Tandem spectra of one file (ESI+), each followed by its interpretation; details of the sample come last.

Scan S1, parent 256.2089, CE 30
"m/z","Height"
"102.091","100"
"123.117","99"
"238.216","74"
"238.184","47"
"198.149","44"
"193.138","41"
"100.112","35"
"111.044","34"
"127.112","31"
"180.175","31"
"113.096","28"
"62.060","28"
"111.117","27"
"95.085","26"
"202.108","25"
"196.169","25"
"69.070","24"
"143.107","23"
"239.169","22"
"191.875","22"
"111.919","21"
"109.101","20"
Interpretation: By mass alone: 123.117 C9H15+, 100.112 C6H14N+, 95.085 C7H11+, 69.070 C5H9+. The spectrum may be mixed. Observed at 0.9 min.

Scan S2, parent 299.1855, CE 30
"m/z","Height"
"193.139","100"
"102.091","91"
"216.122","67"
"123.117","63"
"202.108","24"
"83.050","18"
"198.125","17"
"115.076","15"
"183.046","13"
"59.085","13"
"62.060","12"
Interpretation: Ion formula probably C16H27O5+. Another ion of the same compound would help confirm this. Some main peaks are unassigned, so the spectrum may be mixed. The spectrum may be mixed. Observed at 0.9 min.

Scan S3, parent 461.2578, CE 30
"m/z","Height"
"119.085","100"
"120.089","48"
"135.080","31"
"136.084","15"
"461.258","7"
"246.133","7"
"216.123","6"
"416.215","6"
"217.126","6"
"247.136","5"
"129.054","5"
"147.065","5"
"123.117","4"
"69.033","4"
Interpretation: By mass alone: 135.080 C9H11O+, 129.054 C6H9O3+, 119.085 C9H11+. The spectrum may be mixed. Observed at 0.9 min.

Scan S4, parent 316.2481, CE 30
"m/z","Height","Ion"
"102.091","100","C5H12NO+"
"184.170","65","C11H22NO+"
"216.123","55","C10H18NO4+"
"123.117","33","C9H15+"
"176.092","14","C7H14NO4+"
"62.060","7","C2H8NO+"
"60.081","5","C3H10N+"
"84.080","5","C5H10N+"
"128.107","5","C7H14NO+"
"115.039","5","C5H7O3+"
"159.065","4","C7H11O4+"
"216.098","4",""
"81.070","4",""
"234.176","3",""
Interpretation: Ion formula probably C17H34NO4+. The spectrum may be mixed. Observed at 0.9 min.

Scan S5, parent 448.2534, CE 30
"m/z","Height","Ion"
"113.059","100","C6H9O2+"
"119.086","28","C9H11+"
"88.112","21","C5H14N+"
"72.965","11",""
"135.081","10","C9H11O+"
"329.028","8",""
Interpretation: Ion formula probably C21H38NO9+. Another ion of the same compound would help confirm this. The spectrum may be mixed. Observed at 0.9 min.

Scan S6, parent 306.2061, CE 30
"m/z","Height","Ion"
"102.091","100","C5H12NO+"
"306.206","93","precursor"
"113.060","67","C6H9O2+"
"160.011","48",""
"243.073","47",""
"60.902","46",""
"109.064","41","C7H9O+"
Interpretation: Ion formula probably C18H28NO3+. The spectrum may be mixed. Observed at 0.9 min.

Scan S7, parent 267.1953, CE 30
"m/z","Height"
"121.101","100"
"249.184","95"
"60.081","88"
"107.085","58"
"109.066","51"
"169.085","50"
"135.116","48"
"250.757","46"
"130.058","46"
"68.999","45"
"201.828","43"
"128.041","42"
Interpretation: Ion formula probably C16H27O3+. The spectrum may be mixed. Observed at 0.9 min.

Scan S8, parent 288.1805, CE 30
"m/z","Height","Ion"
"118.123","100","C6H16NO+"
"106.086","83","C4H12NO2+"
"153.127","65","C10H17O+"
"193.159","32","C13H21O+ loss of CH5NO4"
"151.148","28","C11H19+"
"88.076","27","C4H10NO+"
"128.107","25","C7H14NO+"
"175.149","24",""
"227.202","21",""
"135.117","21","C10H15+"
"211.169","21","C13H23O2+ loss of CH3NO3"
"130.122","20","C7H16NO+"
"99.080","19","C6H11O+"
"271.007","19",""
"235.169","18",""
"175.904","16",""
"83.049","16","C5H7O+"
"50.077","15",""
Interpretation: Ion formula probably C14H26NO5+. This scan alone may not settle the call. The spectrum may be mixed. Observed at 0.9 min.

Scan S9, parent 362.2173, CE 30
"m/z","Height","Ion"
"102.091","100",""
"123.117","47","C9H15+"
"312.716","44",""
"58.065","42",""
"88.112","35",""
"118.065","35",""
"348.187","29",""
"202.107","27","C9H16NO4+"
"302.803","24",""
"59.060","21",""
"113.059","21","C6H9O2+"
"99.044","20","C5H7O2+"
"81.069","20","C6H9+"
Interpretation: Ion formula C17H32NO7+; adduct and structure open. This scan alone may not settle the call. The spectrum may be mixed. Observed at 0.9 min.

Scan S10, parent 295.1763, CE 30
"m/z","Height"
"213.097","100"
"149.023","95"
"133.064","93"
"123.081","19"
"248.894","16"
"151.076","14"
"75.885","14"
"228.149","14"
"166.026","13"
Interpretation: Candidate ion formulas, none certain: C14H23N4O3+ 0.66. Top candidate: [M+H]+ of C14H22N4O3. Under C14H23N4O3+: fragment formulas: 213.097 C8H13N4O3+, 151.076 C9H11O2+, 149.023 C8H5O3+, 133.064 C9H9O+, 123.081 C8H11O+. The spectrum may be mixed. Observed at 0.9 min.

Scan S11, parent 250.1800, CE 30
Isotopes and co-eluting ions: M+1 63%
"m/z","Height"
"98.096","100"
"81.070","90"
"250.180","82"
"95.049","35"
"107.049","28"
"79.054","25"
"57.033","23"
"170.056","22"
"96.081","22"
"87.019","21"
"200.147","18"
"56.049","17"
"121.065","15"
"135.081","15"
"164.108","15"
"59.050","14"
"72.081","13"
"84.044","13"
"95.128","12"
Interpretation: By mass alone: 107.049 C7H7O+, 98.096 C6H12N+, 96.081 C6H10N+, 95.049 C6H7O+, 84.044 C4H6NO+, 81.070 C6H9+, 79.054 C6H7+, 72.081 C4H10N+, 57.033 C3H5O+, 56.049 C3H6N+. Observed at 0.9 min.

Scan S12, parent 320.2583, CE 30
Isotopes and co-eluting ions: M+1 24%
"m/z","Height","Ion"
"320.258","100","precursor"
"119.085","39","C9H11+"
"220.170","29","C14H22NO+"
"180.138","15","C11H18NO+"
"243.134","6",""
"113.059","4","C6H9O2+"
"102.091","3","C5H12NO+"
"97.065","3","C6H9O+"
"115.075","2","C6H11O2+"
"59.049","2","C3H7O+"
"233.168","2",""
Interpretation: C20H34NO2+; most likely C20H33NO2 as [M+H]+. No structure assigned. Observed at 0.9 min.

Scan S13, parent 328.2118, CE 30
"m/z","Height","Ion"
"246.134","100","C11H20NO5+ loss of C6H10"
"85.028","28","C4H5O2+"
"88.112","21","C5H14N+"
"123.117","13","C9H15+"
"60.081","13","C3H10N+"
"84.081","10","C5H10N+"
"72.009","9","C2H2NO2+"
"74.010","7",""
Interpretation: Ion formula probably C17H30NO5+. Class: Fatty Acyls. The spectrum may be mixed. Observed at 0.9 min.

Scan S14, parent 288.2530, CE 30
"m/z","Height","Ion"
"118.122","100","C6H16NO+"
"153.127","78","C10H17O+"
"106.086","42","C4H12NO2+"
"288.253","33","precursor"
"100.112","31","C6H14N+"
"88.076","30","C4H10NO+"
"135.117","20","C10H15+"
"128.106","16","C7H14NO+"
"72.081","15","C4H10N+"
"181.159","13",""
"211.169","13","C13H23O2+ loss of C3H11NO"
"95.085","13","C7H11+"
"151.149","13","C11H19+"
"227.203","13",""
"155.107","13","C9H15O2+"
"127.112","13","C8H15O+"
Interpretation: Ion formula probably C16H34NO3+. The spectrum may be mixed. Observed at 0.9 min.

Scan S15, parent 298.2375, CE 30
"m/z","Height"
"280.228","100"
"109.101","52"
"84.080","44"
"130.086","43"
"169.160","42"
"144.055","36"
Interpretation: Ion formula probably C17H32NO3+. The spectrum may be mixed. Observed at 0.9 min.

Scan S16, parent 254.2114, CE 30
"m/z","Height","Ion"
"254.212","100","precursor"
"123.117","58","C9H15+"
"135.116","42","C10H15+"
"121.101","39","C9H13+"
"195.137","35","C12H19O2+ loss of C3H9N"
"153.127","33","C10H17O+"
"236.202","31",""
"111.044","28","C6H7O2+"
"95.085","26","C7H11+"
"127.112","21","C8H15O+"
"71.102","19",""
Interpretation: Tentatively Geranyl tiglate, CC=C(C)C(=O)OCC=C(C)CCC=C(C)C (C15H24O2, [M+NH4]+). The spectrum may be mixed. Observed at 0.9 min.
Possible structures for C15H24O2 [M+NH4]+ (probability): Geranyl tiglate, CC=C(C)C(=O)OCC=C(C)CCC=C(C)C, p=61% | other, p=39%

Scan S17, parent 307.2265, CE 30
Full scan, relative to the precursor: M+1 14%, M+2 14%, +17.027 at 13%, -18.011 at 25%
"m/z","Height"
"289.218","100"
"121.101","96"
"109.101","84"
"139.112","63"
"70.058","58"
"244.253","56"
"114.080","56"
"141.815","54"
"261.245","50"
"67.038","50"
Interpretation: Ion formula probably C19H31O3+. Observed at 0.9 min.

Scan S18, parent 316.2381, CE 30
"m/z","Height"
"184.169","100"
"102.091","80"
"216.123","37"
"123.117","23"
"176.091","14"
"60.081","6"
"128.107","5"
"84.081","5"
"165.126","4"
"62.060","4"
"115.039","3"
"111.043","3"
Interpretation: By mass alone: 128.107 C7H14NO+, 123.117 C9H15+, 102.091 C5H12NO+, 60.081 C3H10N+. The spectrum may be mixed. Observed at 0.9 min.

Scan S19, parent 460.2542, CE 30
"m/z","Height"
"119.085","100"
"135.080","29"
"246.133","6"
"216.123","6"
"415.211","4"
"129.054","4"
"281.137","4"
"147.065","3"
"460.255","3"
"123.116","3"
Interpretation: Candidate ion formulas, none certain: C22H38NO9+ 0.91. Under C22H38NO9+: main product ions: 246.133 C11H20NO5+, 216.123 C10H18NO4+, 135.080 C9H11O+, 119.085 C9H11+. The spectrum may be mixed. Observed at 0.9 min.

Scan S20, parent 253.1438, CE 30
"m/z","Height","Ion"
"235.170","100",""
"135.117","69","C10H15+"
"83.049","45","C5H7O+"
"95.085","35","C7H11+"
"217.159","35",""
"109.101","35","C8H13+"
"111.044","34","C6H7O2+"
"189.163","31",""
"119.086","28","C9H11+"
"137.096","27","C9H13O+"
"123.081","27","C8H11O+"
"125.096","26","C8H13O+"
"113.060","25","C6H9O2+"
"127.075","25","C7H11O2+"
"107.086","24","C8H11+"
"253.143","23","precursor"
"159.117","23","C12H15+ loss of C2H6O4"
"83.085","21","C6H11+"
"99.081","20","C6H11O+"
"121.101","19","C9H13+"
"167.107","18","C10H15O2+ loss of C4H6O2"
"175.148","17","C13H19+ loss of CH2O4"
Interpretation: Ion formula C14H21O4+; adduct and structure open. May be an in-source fragment. The spectrum may be mixed. Observed at 0.9 min.

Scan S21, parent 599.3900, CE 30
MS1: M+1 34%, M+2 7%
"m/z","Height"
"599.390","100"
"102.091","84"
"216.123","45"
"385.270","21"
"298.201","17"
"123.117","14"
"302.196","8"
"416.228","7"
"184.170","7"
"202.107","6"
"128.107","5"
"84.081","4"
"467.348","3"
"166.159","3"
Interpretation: Candidate ion formulas, none certain: C31H55N2O9+ 0.80. Under C31H55N2O9+: fragment formulas: 467.348 C26H47N2O5+, 416.228 C20H34NO8+, 385.270 C20H37N2O5+, 302.196 C15H28NO5+, 298.201 C16H28NO4+, 216.123 C10H18NO4+, 202.107 C9H16NO4+, 184.170 C11H22NO+, 128.107 C7H14NO+, 123.117 C9H15+, 102.091 C5H12NO+, 84.081 C5H10N+. Observed at 0.9 min.

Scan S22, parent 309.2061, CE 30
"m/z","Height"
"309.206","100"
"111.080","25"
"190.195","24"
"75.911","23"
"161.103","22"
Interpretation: Ion formula C18H29O4+; adduct and structure open. This scan alone may not settle the call. The spectrum may be mixed. Observed at 0.9 min.

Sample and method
Organism: Caenorhabditis elegans
Mass spectrometer: Thermo Orbitrap ID-X Tribrid
Sample metadata: genotype: osm-8(dr170) ptr-23(dr180) double mutant; time: day 1 adult; method: positive mode lipidomics, C18; medium: NGM plates with OP50, 51 mM NaCl; material: whole worms (day 1 adults); chromatography: Reversed phase; Thermo Accucore Vanquish C18+ UHPLC (100 x 2.1mm, 1.5um)
Study: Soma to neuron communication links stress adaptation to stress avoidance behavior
